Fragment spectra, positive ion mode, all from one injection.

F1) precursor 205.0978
102.0437:14 103.3366:14 103.4535:5 120.0813:100[C8H10N+ (loss of C3H3NO2)] 120.1110:5 201.5850:5
Ion C11H13N2O2+, likely [M+H]+ of C11H12N2O2; structure open. Confidence 0.89. Observed at 1.5 min.

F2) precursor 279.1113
120.0696:5 131.0477:4 132.0561:16[C9H8O+•] 147.0583:5 147.0795:100[C10H11O+] 148.0812:12
Ion C15H16N2NaO2+, likely [M+Na]+ of C15H16N2O2; structure open. Confidence 0.72. Observed at 1.6 min.

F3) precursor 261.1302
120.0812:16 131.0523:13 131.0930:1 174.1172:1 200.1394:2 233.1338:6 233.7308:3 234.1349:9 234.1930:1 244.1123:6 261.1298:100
Losses from the precursor: CO to 233.1338. Observed at 1.7 min.

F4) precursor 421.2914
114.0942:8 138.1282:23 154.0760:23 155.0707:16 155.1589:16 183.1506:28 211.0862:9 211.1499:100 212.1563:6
The ion at 211.1499 would be the monomer if this is a proton-bound dimer. Fragments with one fitting formula: 155.0707 C8H11O3+, 138.1282 C9H16N+. Observed at 1.8 min.

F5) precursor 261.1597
114.0908:11[C6H12NO+] 120.0808:15[C8H10N+] 128.1114:3 188.0415:4 188.1434:55[C13H18N+ (loss of C2H3NO2)] 188.1849:4 233.1624:20 233.1908:3 234.1665:16 261.1601:100[C15H21N2O2+ (precursor)]
Tentative composition C15H21N2O2+. Confidence 0.73. Observed at 2.5 min.

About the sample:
Sample origin: Salinispora goodfellowii
Acquired on: 6520 Quadrupole Time-of-Flight LC/MS
Time: day 7
Setting: isolation site: Madeira Islands
Strain: CNY_666
Extract: ethyl acetate
Medium: A1 medium
Study: Salinispora chemotyping project
Accession: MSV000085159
